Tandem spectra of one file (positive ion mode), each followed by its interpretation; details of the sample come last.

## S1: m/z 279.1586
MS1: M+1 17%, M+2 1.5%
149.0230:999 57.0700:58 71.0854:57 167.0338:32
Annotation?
[M+H]+ of C16H22O4; best candidate, uncertain: MEHP, CCCCC(CC)COC(=O)c1ccccc1C(=O)O. Class: Benzene and substituted derivatives. Estimated probability 0.66. Eluted at 21.2 min. CE 30.
Peak assignments: 57.0700: C4H9+; 71.0854: C5H11+; 149.0230: C8H5O3+
Candidates for C16H22O4 [M+H]+, with the chance of each: MEHP, CCCCC(CC)COC(=O)c1ccccc1C(=O)O, p=0.66; Octyl hydrogen phthalate, CCCCCCCCOC(=O)c1ccccc1C(=O)O, p=0.04; not listed, p=0.30

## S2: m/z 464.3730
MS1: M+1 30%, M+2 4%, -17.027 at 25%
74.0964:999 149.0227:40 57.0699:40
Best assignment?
Tentative composition C28H50NO4+. Estimated probability 0.78. Eluted at 21.0 min. CE 30.
Peak assignments: 57.0699: C4H9+; 74.0964: C4H12N+; 149.0227: C8H5O3+

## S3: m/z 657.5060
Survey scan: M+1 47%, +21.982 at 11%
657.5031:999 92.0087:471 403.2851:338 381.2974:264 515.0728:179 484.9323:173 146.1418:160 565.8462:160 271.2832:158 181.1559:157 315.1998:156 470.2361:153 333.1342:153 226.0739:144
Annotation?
Composition C39H70NaO6+; not identified further. This scan alone may not settle the call. Eluted at 21.2 min. CE 30.

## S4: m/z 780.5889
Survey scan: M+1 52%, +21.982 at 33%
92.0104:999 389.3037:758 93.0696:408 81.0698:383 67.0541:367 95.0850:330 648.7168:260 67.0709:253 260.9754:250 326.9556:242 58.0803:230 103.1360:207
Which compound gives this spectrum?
Tentative composition C45H83NO7P+. Class: Glycerophospholipids. Estimated probability 0.79. Eluted at 21.2 min. CE 30.
Peak assignments: 67.0541: C5H7+; 81.0698: C6H9+; 93.0696: C7H9+; 95.0850: C7H11+; 389.3037: C25H41O3+

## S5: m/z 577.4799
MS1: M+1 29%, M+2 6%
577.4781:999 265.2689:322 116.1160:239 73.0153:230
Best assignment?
Composition C34H66NaO5+; not identified further. This ion alone may not settle the call. Eluted at 21.1 min. CE 30.

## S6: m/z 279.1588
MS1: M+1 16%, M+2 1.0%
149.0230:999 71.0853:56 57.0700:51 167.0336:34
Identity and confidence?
[M+H]+ of C16H22O4; best candidate, uncertain: MEHP, CCCCC(CC)COC(=O)c1ccccc1C(=O)O. Class: Benzene and substituted derivatives. Estimated probability 0.66. Eluted at 21.0 min. CE 30.
Peak assignments: 57.0700: C4H9+; 71.0853: C5H11+; 149.0230: C8H5O3+
Candidates for C16H22O4 [M+H]+, with the chance of each: MEHP, CCCCC(CC)COC(=O)c1ccccc1C(=O)O, p=0.66; Octyl hydrogen phthalate, CCCCCCCCOC(=O)c1ccccc1C(=O)O, p=0.04; not listed, p=0.30

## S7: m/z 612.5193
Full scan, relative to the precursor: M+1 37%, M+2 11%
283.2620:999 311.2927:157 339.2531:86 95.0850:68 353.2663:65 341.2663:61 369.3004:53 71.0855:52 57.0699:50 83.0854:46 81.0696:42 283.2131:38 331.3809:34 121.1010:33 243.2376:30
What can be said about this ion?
Tentative composition C36H70NO6+. Eluted at 21.1 min. CE 30.
Peak assignments: 57.0699: C4H9+; 71.0855: C5H11+; 81.0696: C6H9+; 83.0854: C6H11+; 95.0850: C7H11+; 283.2620: C18H35O2+; 339.2531: C20H35O4+

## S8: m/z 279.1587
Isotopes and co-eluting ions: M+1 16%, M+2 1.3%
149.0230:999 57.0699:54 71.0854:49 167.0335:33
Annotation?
[M+H]+ of C16H22O4; best candidate, uncertain: MEHP, CCCCC(CC)COC(=O)c1ccccc1C(=O)O. Class: Benzene and substituted derivatives. Estimated probability 0.66. Eluted at 21.1 min. CE 30.
Peak assignments: 57.0699: C4H9+; 71.0854: C5H11+; 149.0230: C8H5O3+
Candidates for C16H22O4 [M+H]+, with the chance of each: MEHP, CCCCC(CC)COC(=O)c1ccccc1C(=O)O, p=0.66; Octyl hydrogen phthalate, CCCCCCCCOC(=O)c1ccccc1C(=O)O, p=0.04; not listed, p=0.30

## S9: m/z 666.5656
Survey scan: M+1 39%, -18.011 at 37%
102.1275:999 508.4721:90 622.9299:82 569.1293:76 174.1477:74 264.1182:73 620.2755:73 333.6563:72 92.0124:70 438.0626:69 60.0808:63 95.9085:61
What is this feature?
Ranked ion formulas (unconfirmed): C40H76NO6+, score 0.76. Under C40H76NO6+: fragments: 508.4721 C32H62NO3+, 174.1477 C9H20NO2+. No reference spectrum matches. Eluted at 21.2 min. CE 30.

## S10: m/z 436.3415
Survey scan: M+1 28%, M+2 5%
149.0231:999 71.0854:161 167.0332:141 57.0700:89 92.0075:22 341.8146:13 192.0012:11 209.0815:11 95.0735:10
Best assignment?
Ion C26H46NO4+, likely [M+NH4]+ of C26H42O4; structure open. Class: Benzene and substituted derivatives. Estimated probability 0.93. Eluted at 21.2 min. CE 30.
Peak assignments: 57.0700: C4H9+; 71.0854: C5H11+; 149.0231: C8H5O3+; 167.0332: C8H7O4+
Candidates for C26H42O4 [M+NH4]+, with the chance of each: Dinonyl phthalate, CCCCCCCCCOC(=O)c1ccccc1C(=O)OCCCCCCCCC, p=0.11; Octyl decyl phthalate, CCCCCCCCCCOC(=O)c1ccccc1C(=O)OCCCCCCCC, p=0.05; 1-O-heptyl 2-O-undecyl benzene-1,2-dicarboxylate, CCCCCCCCCCCOC(=O)c1ccccc1C(=O)OCCCCCCC, p=0.04; bis(2-ethylheptyl) benzene-1,2-dicarboxylate, CCCCCC(CC)COC(=O)c1ccccc1C(=O)OCC(CC)CCCCC, p=0.03; not listed, p=0.77

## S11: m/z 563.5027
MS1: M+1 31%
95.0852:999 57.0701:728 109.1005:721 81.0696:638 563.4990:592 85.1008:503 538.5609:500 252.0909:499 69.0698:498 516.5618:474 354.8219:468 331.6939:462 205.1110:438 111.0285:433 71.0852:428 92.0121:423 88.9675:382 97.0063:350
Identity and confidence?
Tentative composition C36H67O4+. Eluted at 21.2 min. CE 30.
Peak assignments: 57.0701: C4H9+; 69.0698: C5H9+; 71.0852: C5H11+; 81.0696: C6H9+; 85.1008: C6H13+; 95.0852: C7H11+; 109.1005: C8H13+; 563.4990: precursor

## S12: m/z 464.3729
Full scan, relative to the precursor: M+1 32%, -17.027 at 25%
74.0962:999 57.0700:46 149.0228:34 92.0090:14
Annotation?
Tentative composition C28H50NO4+. Estimated probability 0.78. Eluted at 21.2 min. CE 30.
Peak assignments: 57.0700: C4H9+; 74.0962: C4H12N+

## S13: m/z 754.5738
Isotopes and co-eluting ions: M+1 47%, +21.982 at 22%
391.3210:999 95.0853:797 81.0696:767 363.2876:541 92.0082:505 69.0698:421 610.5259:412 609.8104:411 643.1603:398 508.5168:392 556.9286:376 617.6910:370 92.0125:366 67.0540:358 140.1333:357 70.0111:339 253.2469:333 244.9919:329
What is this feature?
Tentative composition C43H81NO7P+. Eluted at 21.1 min. CE 30.

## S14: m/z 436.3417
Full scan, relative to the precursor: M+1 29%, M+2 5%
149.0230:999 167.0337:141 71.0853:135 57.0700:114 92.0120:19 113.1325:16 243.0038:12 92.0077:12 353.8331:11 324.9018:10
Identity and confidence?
Ion C26H46NO4+, likely [M+NH4]+ of C26H42O4; structure open. Class: Benzene and substituted derivatives. Estimated probability 0.93. Eluted at 21.0 min. CE 30.
Peak assignments: 57.0700: C4H9+; 71.0853: C5H11+; 149.0230: C8H5O3+; 167.0337: C8H7O4+
Candidates for C26H42O4 [M+NH4]+, with the chance of each: Dinonyl phthalate, CCCCCCCCCOC(=O)c1ccccc1C(=O)OCCCCCCCCC, p=0.11; Octyl decyl phthalate, CCCCCCCCCCOC(=O)c1ccccc1C(=O)OCCCCCCCC, p=0.05; 1-O-heptyl 2-O-undecyl benzene-1,2-dicarboxylate, CCCCCCCCCCCOC(=O)c1ccccc1C(=O)OCCCCCCC, p=0.04; bis(2-ethylheptyl) benzene-1,2-dicarboxylate, CCCCCC(CC)COC(=O)c1ccccc1C(=O)OCC(CC)CCCCC, p=0.03; not listed, p=0.77

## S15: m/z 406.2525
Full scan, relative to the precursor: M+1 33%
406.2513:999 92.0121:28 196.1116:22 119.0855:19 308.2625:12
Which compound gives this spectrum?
Tentative composition C30H32N+. Class: Benzene and substituted derivatives. Estimated probability 0.87. Eluted at 21.0 min. CE 30.
Peak assignments: 119.0855: C9H11+; 196.1116: C14H14N+; 406.2513: precursor

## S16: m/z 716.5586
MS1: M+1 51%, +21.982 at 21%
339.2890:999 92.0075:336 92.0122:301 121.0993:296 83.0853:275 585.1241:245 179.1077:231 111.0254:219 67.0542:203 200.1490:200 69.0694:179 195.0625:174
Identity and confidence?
Tentative composition C40H79NO7P+. Class: Glycerophospholipids. Estimated probability 0.80. Eluted at 21.1 min. CE 30.
Peak assignments: 67.0542: C5H7+; 69.0694: C5H9+; 83.0853: C6H11+; 339.2890: C21H39O3+

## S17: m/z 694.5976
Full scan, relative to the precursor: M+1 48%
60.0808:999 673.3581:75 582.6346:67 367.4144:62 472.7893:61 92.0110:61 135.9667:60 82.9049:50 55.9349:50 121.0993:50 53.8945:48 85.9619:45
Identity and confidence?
Tentative composition C42H80NO6+. Estimated probability 0.60. Eluted at 21.2 min. CE 30.

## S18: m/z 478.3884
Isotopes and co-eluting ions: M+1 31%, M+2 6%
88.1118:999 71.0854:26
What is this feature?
Tentative composition C29H52NO4+. Estimated probability 0.81. Eluted at 21.2 min. CE 30.
Peak assignments: 88.1118: C5H14N+

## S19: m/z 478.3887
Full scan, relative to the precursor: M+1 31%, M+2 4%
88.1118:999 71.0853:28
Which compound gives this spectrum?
Tentative composition C29H52NO4+. Estimated probability 0.81. Eluted at 21.0 min. CE 30.
Peak assignments: 88.1118: C5H14N+

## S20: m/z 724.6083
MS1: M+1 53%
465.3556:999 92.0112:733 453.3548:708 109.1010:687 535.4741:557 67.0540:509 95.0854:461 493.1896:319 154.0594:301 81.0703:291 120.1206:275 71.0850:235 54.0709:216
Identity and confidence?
Tentative composition C43H82NO7+. Eluted at 21.0 min. CE 30.
Peak assignments: 67.0540: C5H7+; 71.0850: C5H11+; 81.0703: C6H9+; 95.0854: C7H11+; 109.1010: C8H13+; 465.3556: C28H49O5+

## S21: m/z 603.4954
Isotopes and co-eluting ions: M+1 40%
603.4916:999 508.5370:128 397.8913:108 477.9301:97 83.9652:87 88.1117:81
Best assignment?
Composition C36H68NaO5+; not identified further. This ion alone may not settle the call. Eluted at 21.2 min. CE 30.

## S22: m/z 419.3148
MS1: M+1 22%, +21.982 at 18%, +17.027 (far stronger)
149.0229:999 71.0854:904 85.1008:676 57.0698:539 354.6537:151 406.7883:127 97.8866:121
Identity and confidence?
Ion C26H43O4+, likely [M+H]+ of C26H42O4; structure open. Class: Benzene and substituted derivatives. Estimated probability 0.97. Eluted at 21.0 min. CE 30.
Peak assignments: 57.0698: C4H9+; 71.0854: C5H11+; 85.1008: C6H13+; 149.0229: C8H5O3+
Candidates for C26H42O4 [M+H]+, with the chance of each: Diisononyl phthalate, CC(C)CCCCCCOC(=O)c1ccccc1C(=O)OCCCCCCC(C)C, p=0.30; Bis(3,5,5-trimethylhexyl) phthalate, CC(CCOC(=O)c1ccccc1C(=O)OCCC(C)CC(C)(C)C)CC(C)(C)C, p=0.05; bis(2,4-dimethylheptyl) benzene-1,2-dicarboxylate, CCCC(C)CC(C)COC(=O)c1ccccc1C(=O)OCC(C)CC(C)CCC, p=0.03; not listed, p=0.62

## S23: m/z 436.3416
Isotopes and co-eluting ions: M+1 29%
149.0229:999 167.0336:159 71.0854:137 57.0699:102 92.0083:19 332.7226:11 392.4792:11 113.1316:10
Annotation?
Ion C26H46NO4+, likely [M+NH4]+ of C26H42O4; structure open. Class: Benzene and substituted derivatives. Estimated probability 0.93. Eluted at 21.1 min. CE 30.
Peak assignments: 57.0699: C4H9+; 71.0854: C5H11+; 149.0229: C8H5O3+; 167.0336: C8H7O4+
Candidates for C26H42O4 [M+NH4]+, with the chance of each: Dinonyl phthalate, CCCCCCCCCOC(=O)c1ccccc1C(=O)OCCCCCCCCC, p=0.11; Octyl decyl phthalate, CCCCCCCCCCOC(=O)c1ccccc1C(=O)OCCCCCCCC, p=0.05; 1-O-heptyl 2-O-undecyl benzene-1,2-dicarboxylate, CCCCCCCCCCCOC(=O)c1ccccc1C(=O)OCCCCCCC, p=0.04; bis(2-ethylheptyl) benzene-1,2-dicarboxylate, CCCCCC(CC)COC(=O)c1ccccc1C(=O)OCC(CC)CCCCC, p=0.03; not listed, p=0.77

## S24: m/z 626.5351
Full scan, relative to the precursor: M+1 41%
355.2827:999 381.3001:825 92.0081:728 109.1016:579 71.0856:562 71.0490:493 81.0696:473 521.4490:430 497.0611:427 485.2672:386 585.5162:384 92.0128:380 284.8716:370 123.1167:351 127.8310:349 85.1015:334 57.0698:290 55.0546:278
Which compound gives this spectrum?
Tentative composition C37H72NO6+. Estimated probability 0.61. Eluted at 21.1 min. CE 30.
Peak assignments: 55.0546: C4H7+; 57.0698: C4H9+; 71.0490: C4H7O+; 71.0856: C5H11+; 81.0696: C6H9+; 85.1015: C6H13+; 109.1016: C8H13+; 123.1167: C9H15+; 355.2827: C21H39O4+; 381.3001: C23H41O4+

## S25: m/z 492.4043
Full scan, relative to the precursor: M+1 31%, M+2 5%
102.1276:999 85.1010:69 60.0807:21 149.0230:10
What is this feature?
Tentative composition C30H54NO4+. Estimated probability 0.81. Eluted at 21.0 min. CE 30.
Peak assignments: 85.1010: C6H13+

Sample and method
Sample origin: Mus musculus
Instrument: Thermo Q Exactive Orbitrap
Run details: material: differentiated adipocytes (cultured cells); dose: 100 uM; strain: 3T3-L1; genotype: wild type; time: 96 h; treatment: branched-chain fatty acid mix (iso-FA 16:0, iso-FA 17:0, anteiso-FA 17:0)
Title: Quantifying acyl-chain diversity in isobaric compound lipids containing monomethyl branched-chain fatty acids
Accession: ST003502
